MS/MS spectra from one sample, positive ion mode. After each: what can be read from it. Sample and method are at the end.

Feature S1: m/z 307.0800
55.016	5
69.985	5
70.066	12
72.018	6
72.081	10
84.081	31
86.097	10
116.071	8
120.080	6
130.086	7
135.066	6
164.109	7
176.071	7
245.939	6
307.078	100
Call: By mass alone: 120.080 C8H10N+, 116.071 C5H10NO2+, 86.097 C5H12N+, 84.081 C5H10N+, 72.081 C4H10N+, 70.066 C4H8N+. Candidate ion formulas, none certain: C9H16N4O6P+ (score 0.17, explains 76%). tR 1.1 min.

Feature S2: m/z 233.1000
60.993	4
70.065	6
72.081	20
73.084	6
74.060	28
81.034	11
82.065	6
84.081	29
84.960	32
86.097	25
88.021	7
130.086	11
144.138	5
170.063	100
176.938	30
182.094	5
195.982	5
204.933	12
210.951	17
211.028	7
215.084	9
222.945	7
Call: By mass alone: 130.086 C6H12NO2+, 86.097 C5H12N+, 84.081 C5H10N+, 82.065 C5H8N+, 81.034 C5H5O+, 74.060 C3H8NO+, 72.081 C4H10N+, 70.065 C4H8N+. tR 0.9 min.

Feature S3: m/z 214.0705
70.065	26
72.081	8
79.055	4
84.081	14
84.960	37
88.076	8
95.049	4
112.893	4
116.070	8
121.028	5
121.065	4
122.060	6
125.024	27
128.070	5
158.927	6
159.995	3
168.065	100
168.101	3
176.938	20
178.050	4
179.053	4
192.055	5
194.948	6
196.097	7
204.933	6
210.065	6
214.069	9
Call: Ion formula probably C9H12NO5+. Likely class: Carboxylic acids and derivatives. tR 0.8 min.
Candidates for C9H11NO5 [M+H]+, with the chance of each: 22% 6-Hydroxydopa, NC(Cc1cc(O)c(O)cc1O)C(=O)O | 78% something else
Annotated peaks: 214.069: precursor | 178.050: C9H8NO3+ loss of 2 H2O | 168.065: C8H10NO3+ loss of CH2O2 | 128.070: C6H10NO2+ loss of C3H2O3 | 125.024: C6H5O3+ loss of C3H7NO2 | 122.060: C7H8NO+ loss of C2H4O4 | 121.065: C8H9O+ loss of CH3NO4 | 121.028: C7H5O2+ loss of C2H7NO3 | 116.070: C5H10NO2+ loss of C4H2O3 | 84.081: C5H10N+ | 70.065: C4H8N+

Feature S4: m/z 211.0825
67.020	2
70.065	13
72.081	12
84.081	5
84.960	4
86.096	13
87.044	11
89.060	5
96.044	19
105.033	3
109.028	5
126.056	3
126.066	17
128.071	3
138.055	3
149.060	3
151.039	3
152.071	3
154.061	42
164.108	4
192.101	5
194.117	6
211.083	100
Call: Likely 1,3,7-trimethyluric acid, Cn1c(=O)c2c(nc(O)n2C)n(C)c1=O (C8H10N4O3, [M+H]+). tR 1.1 min.
Candidates for C8H10N4O3 [M+H]+, with the chance of each: 82% 1,3,7-trimethyluric acid, Cn1c(=O)c2c(nc(O)n2C)n(C)c1=O | 6% 1,3,9-trimethyluric acid, Cn1c(=O)c2[nH]c(=O)n(C)c2n(C)c1=O | 12% something else
Annotated peaks: 211.083: precursor | 154.061: C6H8N3O2+ loss of C2H3NO | 138.055: C7H8NO2+ loss of CH3N3O | 126.066: C5H8N3O+ loss of C3H3NO2 | 109.028: C6H5O2+ | 96.044: C5H6NO+ | 89.060: C4H9O2+ | 87.044: C4H7O2+ | 84.081: C5H10N+ | 70.065: C4H8N+

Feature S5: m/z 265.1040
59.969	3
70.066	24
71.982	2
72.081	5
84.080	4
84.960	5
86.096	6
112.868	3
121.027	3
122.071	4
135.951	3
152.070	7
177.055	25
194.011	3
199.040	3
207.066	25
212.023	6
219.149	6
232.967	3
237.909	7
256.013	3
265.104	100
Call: By mass alone: 122.071 C6H8N3+, 86.096 C5H12N+, 84.080 C5H10N+, 72.081 C4H10N+, 70.066 C4H8N+. tR 1.1 min.

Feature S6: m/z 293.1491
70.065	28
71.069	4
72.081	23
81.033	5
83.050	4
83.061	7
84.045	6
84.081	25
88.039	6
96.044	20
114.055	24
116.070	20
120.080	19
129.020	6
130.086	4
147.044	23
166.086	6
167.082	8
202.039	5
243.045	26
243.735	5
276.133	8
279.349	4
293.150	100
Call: By mass alone: 167.082 C8H11N2O2+, 130.086 C6H12NO2+, 120.080 C8H10N+, 116.070 C5H10NO2+, 114.055 C5H8NO2+, 96.044 C5H6NO+, 88.039 C3H6NO2+, 84.081 C5H10N+, 84.045 C4H6NO+, 83.061 C4H7N2+, 83.050 C5H7O+, 81.033 C5H5O+, 72.081 C4H10N+, 70.065 C4H8N+. tR 0.8 min.

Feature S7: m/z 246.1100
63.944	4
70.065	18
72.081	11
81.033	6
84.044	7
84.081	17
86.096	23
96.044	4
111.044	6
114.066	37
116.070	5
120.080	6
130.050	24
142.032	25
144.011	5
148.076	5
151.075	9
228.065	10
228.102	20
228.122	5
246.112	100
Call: By mass alone: 130.050 C5H8NO3+, 120.080 C8H10N+, 114.066 C4H8N3O+, 96.044 C5H6NO+, 86.096 C5H12N+, 84.081 C5H10N+, 84.044 C4H6NO+, 81.033 C5H5O+, 72.081 C4H10N+, 70.065 C4H8N+. tR 0.9 min.

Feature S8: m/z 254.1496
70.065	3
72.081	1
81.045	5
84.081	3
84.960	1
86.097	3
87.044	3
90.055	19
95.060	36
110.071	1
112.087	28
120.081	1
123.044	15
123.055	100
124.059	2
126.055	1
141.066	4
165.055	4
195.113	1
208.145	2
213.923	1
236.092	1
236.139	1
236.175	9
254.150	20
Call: [M+H]+ of C12H19N3O3; probably 2-(hexanoylamino)-3-(1H-imidazol-5-yl)propanoic acid, CCCCCC(=O)NC(Cc1cnc[nH]1)C(=O)O or a near isomer. A better scan would help confirm this. tR 1.2 min.
Candidates for C12H19N3O3 [M+H]+, with the chance of each: 27% 2-(hexanoylamino)-3-(1H-imidazol-5-yl)propanoic acid, CCCCCC(=O)NC(Cc1cnc[nH]1)C(=O)O | 3% His-C6:0, CCCCCC(=O)NC(Cc1ncc[nH]1)C(=O)O | 70% something else
Annotated peaks: 254.150: precursor | 141.066: C6H9N2O2+ | 123.055: C6H7N2O+ | 123.044: C7H7O2+ | 112.087: C5H10N3+ | 95.060: C5H7N2+ | 90.055: C3H8NO2+ | 81.045: C4H5N2+

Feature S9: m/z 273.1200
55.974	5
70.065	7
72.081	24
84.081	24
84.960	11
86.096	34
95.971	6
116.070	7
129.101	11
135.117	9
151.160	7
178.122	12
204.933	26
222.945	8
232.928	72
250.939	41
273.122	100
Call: By mass alone: 135.117 C10H15+, 116.070 C5H10NO2+, 86.096 C5H12N+, 84.081 C5H10N+, 72.081 C4H10N+, 70.065 C4H8N+. tR 0.9 min.

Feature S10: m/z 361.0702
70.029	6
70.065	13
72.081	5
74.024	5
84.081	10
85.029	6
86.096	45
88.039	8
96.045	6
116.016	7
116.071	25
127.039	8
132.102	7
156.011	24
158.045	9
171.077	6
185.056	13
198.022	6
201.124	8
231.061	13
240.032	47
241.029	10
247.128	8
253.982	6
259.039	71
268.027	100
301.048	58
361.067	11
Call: C13H17N2O8S+; most likely C13H16N2O8S as [M+H]+. No structure assigned. tR 1.1 min.
Annotated peaks: 361.067: precursor | 301.048: C11H13N2O6S+ loss of C2H4O2 | 268.027: C11H10NO5S+ loss of C2H7NO3 | 259.039: C9H11N2O5S+ | 240.032: C10H10NO4S+ | 231.061: C8H11N2O6+ | 198.022: C8H8NO3S+ | 185.056: C7H9N2O4+ | 171.077: C7H11N2O3+ | 158.045: C6H8NO4+ | 156.011: C6H6NO2S+ | 127.039: C6H7O3+ | 116.071: C5H10NO2+ | 116.016: C4H6NOS+ | 96.045: C5H6NO+ | 88.039: C3H6NO2+ | 86.096: C5H12N+ | 85.029: C4H5O2+ | 84.081: C5H10N+ | 74.024: C2H4NO2+ | 72.081: C4H10N+ | 70.065: C4H8N+ | 70.029: C3H4NO+

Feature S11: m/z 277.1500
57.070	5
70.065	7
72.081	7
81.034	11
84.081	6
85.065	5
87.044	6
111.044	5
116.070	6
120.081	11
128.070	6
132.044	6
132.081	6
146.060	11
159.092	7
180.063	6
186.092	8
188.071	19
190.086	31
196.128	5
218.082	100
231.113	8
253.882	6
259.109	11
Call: By mass alone: 159.092 C10H11N2+, 132.081 C9H10N+, 128.070 C6H10NO2+, 120.081 C8H10N+, 116.070 C5H10NO2+, 84.081 C5H10N+, 72.081 C4H10N+, 70.065 C4H8N+. tR 1.1 min.

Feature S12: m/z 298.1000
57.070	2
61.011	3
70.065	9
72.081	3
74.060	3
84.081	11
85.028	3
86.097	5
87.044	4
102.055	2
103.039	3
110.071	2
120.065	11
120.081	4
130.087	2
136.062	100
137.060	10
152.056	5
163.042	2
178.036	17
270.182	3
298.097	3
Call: By mass alone: 120.065 C4H10NO3+, 84.081 C5H10N+, 70.065 C4H8N+. tR 0.9 min.

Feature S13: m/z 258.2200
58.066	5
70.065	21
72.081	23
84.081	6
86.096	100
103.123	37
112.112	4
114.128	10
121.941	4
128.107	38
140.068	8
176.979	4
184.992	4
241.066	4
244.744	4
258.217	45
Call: By mass alone: 114.128 C7H16N+, 86.096 C5H12N+, 84.081 C5H10N+, 72.081 C4H10N+, 70.065 C4H8N+, 58.066 C3H8N+. tR 1.0 min.

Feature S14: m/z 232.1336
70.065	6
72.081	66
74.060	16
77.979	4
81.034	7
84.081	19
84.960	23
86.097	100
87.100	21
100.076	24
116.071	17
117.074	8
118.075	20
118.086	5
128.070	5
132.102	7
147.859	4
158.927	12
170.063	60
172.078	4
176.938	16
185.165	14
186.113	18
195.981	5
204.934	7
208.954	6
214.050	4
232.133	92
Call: Ion formula probably C14H18NO2+. tR 0.9 min.
Annotated peaks: 232.133: precursor | 132.102: C6H14NO2+ | 128.070: C6H10NO2+ | 118.086: C5H12NO2+ | 116.071: C5H10NO2+ | 100.076: C5H10NO+ | 86.097: C5H12N+ | 84.081: C5H10N+ | 81.034: C5H5O+ | 74.060: C3H8NO+ | 72.081: C4H10N+ | 70.065: C4H8N+

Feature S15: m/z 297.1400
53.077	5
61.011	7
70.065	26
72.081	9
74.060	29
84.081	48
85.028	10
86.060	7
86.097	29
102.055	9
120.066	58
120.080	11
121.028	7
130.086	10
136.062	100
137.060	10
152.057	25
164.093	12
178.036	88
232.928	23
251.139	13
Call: By mass alone: 164.093 C7H10N5+, 136.062 C5H6N5+, 120.080 C8H10N+, 120.066 C4H10NO3+, 102.055 C4H8NO2+, 86.097 C5H12N+, 86.060 C4H8NO+, 85.028 C4H5O2+, 84.081 C5H10N+, 74.060 C3H8NO+, 72.081 C4H10N+, 70.065 C4H8N+. tR 0.9 min.

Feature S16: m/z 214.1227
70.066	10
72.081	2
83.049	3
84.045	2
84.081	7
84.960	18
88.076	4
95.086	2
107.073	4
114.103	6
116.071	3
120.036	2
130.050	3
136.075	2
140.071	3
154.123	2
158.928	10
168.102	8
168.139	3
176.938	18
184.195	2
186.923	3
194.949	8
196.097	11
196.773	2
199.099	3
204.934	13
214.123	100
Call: Mass differences fit C6H6 to 136.075. By mass alone: 95.086 C7H11+, 84.045 C4H6NO+, 83.049 C5H7O+, 70.066 C4H8N+. tR 1.1 min.

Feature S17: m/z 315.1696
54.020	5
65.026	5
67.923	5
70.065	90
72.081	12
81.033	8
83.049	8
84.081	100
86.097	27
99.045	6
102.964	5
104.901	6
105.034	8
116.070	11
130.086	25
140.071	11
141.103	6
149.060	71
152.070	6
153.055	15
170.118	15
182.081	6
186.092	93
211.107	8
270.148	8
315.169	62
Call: Candidate ion formulas, none certain: C18H23N2O3+ (score 0.60, explains 100%). If right, neutral C18H22N2O3, [M+H]+. Under C18H23N2O3+: main product ions: 270.148 C17H20NO2+, 211.107 C10H15N2O3+, 186.092 C12H12NO+, 182.081 C9H12NO3+, 170.118 C9H16NO2+, 153.055 C8H9O3+, 152.070 C8H10NO2+, 149.060 C9H9O2+, 141.103 C7H13N2O+, 140.071 C7H10NO2+, 130.086 C6H12NO2+, 116.070 C5H10NO2+, 105.034 C7H5O+, 99.045 C5H7O2+, 86.097 C5H12N+, 84.081 C5H10N+, 83.049 C5H7O+, 81.033 C5H5O+, 72.081 C4H10N+, 70.065 C4H8N+. tR 0.9 min.

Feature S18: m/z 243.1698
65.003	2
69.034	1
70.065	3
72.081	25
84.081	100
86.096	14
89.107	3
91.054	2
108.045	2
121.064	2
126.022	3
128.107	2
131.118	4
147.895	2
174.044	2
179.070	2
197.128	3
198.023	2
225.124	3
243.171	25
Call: C12H23N2O3+; most likely C12H22N2O3 as [M+H]+. No structure assigned. tR 0.9 min.
Annotated peaks: 243.171: precursor | 131.118: C6H15N2O+ | 86.096: C5H12N+ | 84.081: C5H10N+ | 72.081: C4H10N+

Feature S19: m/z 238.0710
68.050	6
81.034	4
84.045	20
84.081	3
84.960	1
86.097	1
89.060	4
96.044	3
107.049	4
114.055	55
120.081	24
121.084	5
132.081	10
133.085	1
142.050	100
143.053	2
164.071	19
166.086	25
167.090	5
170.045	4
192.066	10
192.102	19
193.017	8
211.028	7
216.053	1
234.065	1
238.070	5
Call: [M+H]+ of C11H11NO5; best candidate, uncertain: O=C(CN1C(=O)CCC1C(=O)O)c1ccco1. Likely class: Carboxylic acids and derivatives. tR 0.8 min.
Candidates for C11H11NO5 [M+H]+, with the chance of each: 69% O=C(CN1C(=O)CCC1C(=O)O)c1ccco1 | 31% something else
Annotated peaks: 238.070: precursor | 192.066: C10H10NO3+ loss of CH2O2 | 170.045: C7H8NO4+ loss of C4H4O | 166.086: C9H12NO2+ loss of C2O3 | 164.071: C9H10NO2+ loss of C2H2O3 | 142.050: C6H8NO3+ loss of C5H4O2 | 132.081: C9H10N+ | 120.081: C8H10N+ | 114.055: C5H8NO2+ | 107.049: C7H7O+ | 84.045: C4H6NO+ | 68.050: C4H6N+

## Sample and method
Species: Homo sapiens
Instrument: Q Exactive
Preparation in this study: Stool (about 30 mg) extracted; C18 reversed-phase LC-MS/MS, positive mode, Q Exactive; 5 µL injection.
This injection: clinical group: inflammatory bowel disease; method: C18 reversed-phase, positive mode, Q Exactive; material: feces
Study: SEED - Hyperbaric
